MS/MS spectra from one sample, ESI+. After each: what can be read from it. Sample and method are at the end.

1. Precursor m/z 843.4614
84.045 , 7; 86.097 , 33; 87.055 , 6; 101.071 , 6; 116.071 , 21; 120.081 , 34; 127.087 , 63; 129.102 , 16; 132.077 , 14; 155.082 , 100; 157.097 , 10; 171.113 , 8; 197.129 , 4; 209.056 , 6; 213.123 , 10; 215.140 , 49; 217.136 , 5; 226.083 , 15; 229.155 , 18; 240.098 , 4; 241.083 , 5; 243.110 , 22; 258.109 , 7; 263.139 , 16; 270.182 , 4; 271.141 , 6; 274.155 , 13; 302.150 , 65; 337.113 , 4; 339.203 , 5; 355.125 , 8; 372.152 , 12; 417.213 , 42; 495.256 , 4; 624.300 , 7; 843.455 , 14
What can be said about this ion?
Best ion formula, uncertain: C41H63N8O11+. tR 2.2 min.
Peak formulas, by exact mass: 84.045 C4H6NO+; 86.097 C5H12N+; 87.055 C3H7N2O+; 101.071 C4H9N2O+; 116.071 C5H10NO2+; 120.081 C8H10N+; 127.087 C6H11N2O+; 129.102 C6H13N2O+; 132.077 C4H10N3O2+; 155.082 C7H11N2O2+; 157.097 C7H13N2O2+; 171.113 C8H15N2O2+; 197.129 C10H17N2O2+; 209.056 C9H9N2O4+; 213.123 C10H17N2O3+; 215.140 C10H19N2O3+; 226.083 C9H12N3O4+; 229.155 C11H21N2O3+; 240.098 C10H14N3O4+; 263.139 C14H19N2O3+; 270.182 C13H24N3O3+; 274.155 C15H20N3O2+; 302.150 C16H20N3O3+; 624.300 C27H42N7O10+; 843.455 C41H63N8O11+ precursor

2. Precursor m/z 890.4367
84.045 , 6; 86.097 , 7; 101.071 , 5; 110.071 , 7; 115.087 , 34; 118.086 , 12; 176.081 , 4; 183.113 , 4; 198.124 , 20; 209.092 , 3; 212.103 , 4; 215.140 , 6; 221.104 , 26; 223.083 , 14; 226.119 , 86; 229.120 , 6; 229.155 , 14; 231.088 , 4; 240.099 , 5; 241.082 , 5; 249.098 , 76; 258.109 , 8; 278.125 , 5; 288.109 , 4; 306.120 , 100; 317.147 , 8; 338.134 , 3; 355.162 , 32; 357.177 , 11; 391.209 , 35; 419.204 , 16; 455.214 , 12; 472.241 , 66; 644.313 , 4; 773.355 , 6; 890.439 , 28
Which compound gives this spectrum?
Low-mass fragments fit 118.086 C5H12NO2+, 115.087 C5H11N2O+, 110.071 C5H8N3+, 86.097 C5H12N+, 84.045 C4H6NO+. No confident formula. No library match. tR 2.2 min.

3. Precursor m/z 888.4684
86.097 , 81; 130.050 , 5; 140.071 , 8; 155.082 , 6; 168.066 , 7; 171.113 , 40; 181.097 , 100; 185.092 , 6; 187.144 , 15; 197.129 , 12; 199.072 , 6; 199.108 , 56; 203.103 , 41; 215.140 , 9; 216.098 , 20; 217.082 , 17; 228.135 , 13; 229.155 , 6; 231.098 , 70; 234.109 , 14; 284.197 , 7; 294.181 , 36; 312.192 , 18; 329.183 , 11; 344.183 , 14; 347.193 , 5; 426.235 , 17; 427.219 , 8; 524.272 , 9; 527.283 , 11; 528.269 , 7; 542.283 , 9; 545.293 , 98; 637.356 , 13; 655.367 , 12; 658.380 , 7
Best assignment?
Ion C38H66N9O15+, likely [M+H]+ of C38H65N9O15; structure open. tR 2.4 min.
Peak formulas, by exact mass: 86.097 C5H12N+; 130.050 C5H8NO3+; 140.071 C7H10NO2+; 155.082 C7H11N2O2+; 168.066 C8H10NO3+; 171.113 C8H15N2O2+; 181.097 C9H13N2O2+; 185.092 C8H13N2O3+; 187.144 C9H19N2O2+; 197.129 C10H17N2O2+; 199.072 C8H11N2O4+; 199.108 C9H15N2O3+; 203.103 C8H15N2O4+; 215.140 C10H19N2O3+; 216.098 C8H14N3O4+; 217.082 C8H13N2O5+; 228.135 C10H18N3O3+; 229.155 C11H21N2O3+; 231.098 C9H15N2O5+; 234.109 C8H16N3O5+; 284.197 C14H26N3O3+; 294.181 C15H24N3O3+; 312.192 C15H26N3O4+

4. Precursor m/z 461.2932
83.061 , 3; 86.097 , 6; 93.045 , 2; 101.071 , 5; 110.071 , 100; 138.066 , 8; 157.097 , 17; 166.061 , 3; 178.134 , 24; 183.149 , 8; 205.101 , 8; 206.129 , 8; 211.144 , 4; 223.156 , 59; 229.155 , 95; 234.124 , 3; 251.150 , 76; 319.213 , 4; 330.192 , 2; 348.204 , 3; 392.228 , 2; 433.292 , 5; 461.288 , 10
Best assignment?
Low-mass fragments fit 157.097 C7H13N2O2+, 138.066 C6H8N3O+, 110.071 C5H8N3+, 101.071 C4H9N2O+, 86.097 C5H12N+. Often a marker: 110.071 (histidine immonium); isomers are possible. No confident formula. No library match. tR 2.4 min.

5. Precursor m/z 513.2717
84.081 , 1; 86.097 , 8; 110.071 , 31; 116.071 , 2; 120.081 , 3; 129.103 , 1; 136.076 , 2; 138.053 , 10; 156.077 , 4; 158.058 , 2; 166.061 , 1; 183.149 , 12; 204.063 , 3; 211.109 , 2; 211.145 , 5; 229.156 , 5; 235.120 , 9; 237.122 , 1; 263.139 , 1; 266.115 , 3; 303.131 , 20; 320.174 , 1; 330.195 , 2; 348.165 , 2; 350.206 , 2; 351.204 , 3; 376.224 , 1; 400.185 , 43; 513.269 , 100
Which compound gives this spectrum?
Low-mass fragments fit 156.077 C6H10N3O2+, 120.081 C8H10N+, 110.071 C5H8N3+, 86.097 C5H12N+. Often a marker: 110.071 (histidine immonium), 86.097 (leucine or isoleucine immonium); isomers are possible. No confident formula. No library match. tR 2.4 min.

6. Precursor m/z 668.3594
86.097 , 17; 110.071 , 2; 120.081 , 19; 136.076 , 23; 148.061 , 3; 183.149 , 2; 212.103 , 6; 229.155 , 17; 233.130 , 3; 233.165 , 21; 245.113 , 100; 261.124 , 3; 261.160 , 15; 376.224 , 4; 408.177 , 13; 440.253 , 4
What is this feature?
Best ion formula, uncertain: C30H50N7O10+. A better scan would help confirm this. tR 2.5 min.
Peak formulas, by exact mass: 86.097 C5H12N+; 120.081 C8H10N+; 136.076 C8H10NO+; 212.103 C9H14N3O3+; 229.155 C11H21N2O3+; 233.165 C14H21N2O+; 245.113 C10H17N2O5+; 261.160 C15H21N2O2+; 408.177 C19H26N3O7+

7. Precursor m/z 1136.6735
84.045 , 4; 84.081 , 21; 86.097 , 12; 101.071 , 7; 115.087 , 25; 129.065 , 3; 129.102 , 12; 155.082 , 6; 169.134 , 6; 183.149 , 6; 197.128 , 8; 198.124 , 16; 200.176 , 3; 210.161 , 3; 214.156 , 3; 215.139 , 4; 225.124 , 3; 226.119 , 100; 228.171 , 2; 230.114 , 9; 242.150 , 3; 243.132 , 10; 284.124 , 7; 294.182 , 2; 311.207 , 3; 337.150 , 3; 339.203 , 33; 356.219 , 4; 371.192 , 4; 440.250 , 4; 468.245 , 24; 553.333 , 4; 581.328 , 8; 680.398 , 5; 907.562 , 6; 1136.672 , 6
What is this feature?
Low-mass fragments fit 169.134 C9H17N2O+, 155.082 C7H11N2O2+, 129.102 C6H13N2O+, 115.087 C5H11N2O+, 101.071 C4H9N2O+, 86.097 C5H12N+, 84.081 C5H10N+. Often a marker: 84.081 (lysine or pipecolate immonium); isomers are possible. No confident formula. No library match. tR 2.5 min.

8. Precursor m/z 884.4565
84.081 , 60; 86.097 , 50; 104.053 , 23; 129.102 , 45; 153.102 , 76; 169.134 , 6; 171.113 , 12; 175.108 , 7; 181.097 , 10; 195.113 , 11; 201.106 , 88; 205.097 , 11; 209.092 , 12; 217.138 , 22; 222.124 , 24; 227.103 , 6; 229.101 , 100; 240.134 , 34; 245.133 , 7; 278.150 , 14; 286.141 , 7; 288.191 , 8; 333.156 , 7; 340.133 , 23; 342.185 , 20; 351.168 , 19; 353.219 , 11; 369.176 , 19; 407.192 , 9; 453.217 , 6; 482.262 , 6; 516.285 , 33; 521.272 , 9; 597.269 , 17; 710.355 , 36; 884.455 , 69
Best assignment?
Low-mass fragments fit 171.113 C8H15N2O2+, 169.134 C9H17N2O+, 153.102 C8H13N2O+, 129.102 C6H13N2O+, 86.097 C5H12N+, 84.081 C5H10N+. Often a marker: 86.097 (leucine or isoleucine immonium), 84.081 (lysine or pipecolate immonium); isomers are possible. No confident formula. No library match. tR 2.5 min.

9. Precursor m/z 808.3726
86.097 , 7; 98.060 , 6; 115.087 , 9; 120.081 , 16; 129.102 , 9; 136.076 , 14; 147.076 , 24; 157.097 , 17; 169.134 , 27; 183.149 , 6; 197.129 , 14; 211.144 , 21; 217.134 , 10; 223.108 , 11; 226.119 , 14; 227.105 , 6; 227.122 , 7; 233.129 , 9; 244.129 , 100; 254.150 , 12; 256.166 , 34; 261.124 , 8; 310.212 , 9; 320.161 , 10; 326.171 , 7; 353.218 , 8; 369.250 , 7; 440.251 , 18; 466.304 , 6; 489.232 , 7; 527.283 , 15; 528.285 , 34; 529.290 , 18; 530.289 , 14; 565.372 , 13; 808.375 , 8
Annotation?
Low-mass fragments fit 169.134 C9H17N2O+, 157.097 C7H13N2O2+, 147.076 C5H11N2O3+, 136.076 C8H10NO+, 129.102 C6H13N2O+, 120.081 C8H10N+, 115.087 C5H11N2O+, 98.060 C5H8NO+, 86.097 C5H12N+. Often a marker: 120.081 (phenylalanine immonium); isomers are possible. No confident formula. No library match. tR 2.6 min.

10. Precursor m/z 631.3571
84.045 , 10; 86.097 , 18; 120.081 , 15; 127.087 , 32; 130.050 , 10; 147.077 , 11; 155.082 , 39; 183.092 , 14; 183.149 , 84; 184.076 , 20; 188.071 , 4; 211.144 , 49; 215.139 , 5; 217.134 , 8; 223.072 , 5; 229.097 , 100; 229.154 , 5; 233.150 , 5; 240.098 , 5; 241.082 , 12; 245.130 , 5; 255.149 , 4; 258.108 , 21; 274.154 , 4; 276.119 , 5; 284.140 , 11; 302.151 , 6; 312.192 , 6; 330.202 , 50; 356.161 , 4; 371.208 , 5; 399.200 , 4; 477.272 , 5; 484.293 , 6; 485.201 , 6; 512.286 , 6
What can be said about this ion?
Low-mass fragments fit 155.082 C7H11N2O2+, 147.077 C5H11N2O3+, 130.050 C5H8NO3+, 127.087 C6H11N2O+, 120.081 C8H10N+, 86.097 C5H12N+, 84.045 C4H6NO+. No confident formula. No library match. tR 2.6 min.

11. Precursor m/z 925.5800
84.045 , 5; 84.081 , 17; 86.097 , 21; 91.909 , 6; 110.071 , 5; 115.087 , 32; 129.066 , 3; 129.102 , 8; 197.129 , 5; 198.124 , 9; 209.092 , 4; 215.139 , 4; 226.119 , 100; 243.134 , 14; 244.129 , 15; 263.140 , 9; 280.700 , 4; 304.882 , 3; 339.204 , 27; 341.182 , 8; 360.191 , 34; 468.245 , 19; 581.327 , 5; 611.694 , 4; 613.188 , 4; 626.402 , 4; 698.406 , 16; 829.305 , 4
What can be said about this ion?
Low-mass fragments fit 129.102 C6H13N2O+, 115.087 C5H11N2O+, 110.071 C5H8N3+, 86.097 C5H12N+, 84.081 C5H10N+, 84.045 C4H6NO+. Often a marker: 86.097 (leucine or isoleucine immonium), 84.081 (lysine or pipecolate immonium); isomers are possible. No confident formula. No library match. tR 2.7 min.

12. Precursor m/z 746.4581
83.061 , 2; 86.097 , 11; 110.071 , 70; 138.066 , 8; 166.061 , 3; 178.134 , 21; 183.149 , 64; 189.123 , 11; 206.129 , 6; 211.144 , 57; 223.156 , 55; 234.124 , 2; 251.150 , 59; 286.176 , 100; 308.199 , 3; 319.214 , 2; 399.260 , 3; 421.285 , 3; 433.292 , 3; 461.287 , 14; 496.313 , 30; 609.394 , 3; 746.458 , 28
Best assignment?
Best ion formula, uncertain: C36H60N9O8+. tR 2.7 min.
Peak formulas, by exact mass: 86.097 C5H12N+; 110.071 C5H8N3+; 138.066 C6H8N3O+; 178.134 C10H16N3+; 183.149 C10H19N2O+; 189.123 C8H17N2O3+; 206.129 C11H16N3O+; 211.144 C11H19N2O2+; 223.156 C11H19N4O+; 251.150 C12H19N4O2+; 286.176 C13H24N3O4+; 746.458 C36H60N9O8+ precursor

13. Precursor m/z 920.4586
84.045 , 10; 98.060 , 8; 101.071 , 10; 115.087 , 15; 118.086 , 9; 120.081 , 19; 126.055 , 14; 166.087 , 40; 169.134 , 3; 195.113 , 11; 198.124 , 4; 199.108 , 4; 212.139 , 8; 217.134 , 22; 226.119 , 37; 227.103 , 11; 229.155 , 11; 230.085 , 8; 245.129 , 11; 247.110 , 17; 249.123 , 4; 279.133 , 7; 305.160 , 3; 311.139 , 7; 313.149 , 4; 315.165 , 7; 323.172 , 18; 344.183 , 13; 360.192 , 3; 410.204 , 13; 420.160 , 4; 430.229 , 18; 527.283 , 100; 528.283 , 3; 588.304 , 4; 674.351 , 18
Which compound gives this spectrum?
Low-mass fragments fit 126.055 C6H8NO2+, 120.081 C8H10N+, 118.086 C5H12NO2+, 115.087 C5H11N2O+, 101.071 C4H9N2O+, 98.060 C5H8NO+, 84.045 C4H6NO+. Often a marker: 120.081 (phenylalanine immonium); isomers are possible. No confident formula. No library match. tR 2.7 min.

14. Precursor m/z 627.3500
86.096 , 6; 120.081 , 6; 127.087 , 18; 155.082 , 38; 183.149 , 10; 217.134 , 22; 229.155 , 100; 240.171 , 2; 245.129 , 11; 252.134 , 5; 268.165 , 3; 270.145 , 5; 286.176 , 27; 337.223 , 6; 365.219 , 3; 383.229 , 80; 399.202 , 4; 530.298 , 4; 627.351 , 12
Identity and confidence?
Likely Isoleucine, L-prolyl-phenylalanyl-prolylglycyl-prolyl-, CCC(C)C(NC(=O)C1CCCN1C(=O)CNC(=O)C1CCCN1C(=O)C(Cc1ccccc1)NC(=O)C1CCCN1)C(=O)O or a close isomer (C32H46N6O7, [M+H]+). tR 2.7 min.
Peak formulas, by exact mass: 86.096 C5H12N+; 120.081 C8H10N+; 127.087 C6H11N2O+; 155.082 C7H11N2O2+; 183.149 C10H19N2O+; 217.134 C13H17N2O+; 229.155 C11H21N2O3+; 245.129 C14H17N2O2+; 252.134 C12H18N3O3+; 270.145 C12H20N3O4+; 286.176 C13H24N3O4+; 383.229 C18H31N4O5+; 530.298 C27H40N5O6+; 627.351 C32H47N6O7+ precursor
Structure candidates for C32H46N6O7 [M+H]+, most likely first: Isoleucine, L-prolyl-phenylalanyl-prolylglycyl-prolyl-, CCC(C)C(NC(=O)C1CCCN1C(=O)CNC(=O)C1CCCN1C(=O)C(Cc1ccccc1)NC(=O)C1CCCN1)C(=O)O (0.72); CC(C)CC(NC(=O)C1CCCN1C(=O)CNC(=O)C1CCCN1C(=O)C(Cc1ccccc1)NC(=O)C1CCCN1)C(=O)O (in silico) (0.03); something else (0.25)

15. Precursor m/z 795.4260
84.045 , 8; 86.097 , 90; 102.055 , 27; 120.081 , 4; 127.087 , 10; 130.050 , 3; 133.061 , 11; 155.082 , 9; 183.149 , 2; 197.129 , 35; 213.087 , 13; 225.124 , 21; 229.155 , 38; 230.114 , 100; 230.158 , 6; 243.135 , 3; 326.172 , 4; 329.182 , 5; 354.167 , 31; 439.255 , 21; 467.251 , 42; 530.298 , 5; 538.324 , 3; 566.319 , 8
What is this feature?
Ion C36H59N8O12+, likely [M+H]+ of C36H58N8O12; structure open. Class: Polypeptides. tR 2.8 min.
Peak formulas, by exact mass: 84.045 C4H6NO+; 86.097 C5H12N+; 102.055 C4H8NO2+; 127.087 C6H11N2O+; 133.061 C4H9N2O3+; 155.082 C7H11N2O2+; 197.129 C10H17N2O2+; 213.087 C9H13N2O4+; 225.124 C11H17N2O3+; 229.155 C11H21N2O3+; 230.114 C9H16N3O4+

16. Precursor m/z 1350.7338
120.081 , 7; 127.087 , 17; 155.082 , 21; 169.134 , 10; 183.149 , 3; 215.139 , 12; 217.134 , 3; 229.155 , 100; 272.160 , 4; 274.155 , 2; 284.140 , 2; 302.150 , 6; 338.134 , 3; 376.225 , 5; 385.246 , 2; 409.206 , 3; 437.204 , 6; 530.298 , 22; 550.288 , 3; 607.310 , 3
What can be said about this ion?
Low-mass fragments fit 169.134 C9H17N2O+, 155.082 C7H11N2O2+, 127.087 C6H11N2O+, 120.081 C8H10N+. No confident formula. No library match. tR 2.8 min.

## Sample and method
Source: Bacillus cereus
Mass spectrometer: Q Exactive
Preparation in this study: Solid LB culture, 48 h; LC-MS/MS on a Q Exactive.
Time: 48 h
Genotype: eps mutant
Strain: AH187
Medium: LB agar
Project: Baccereus
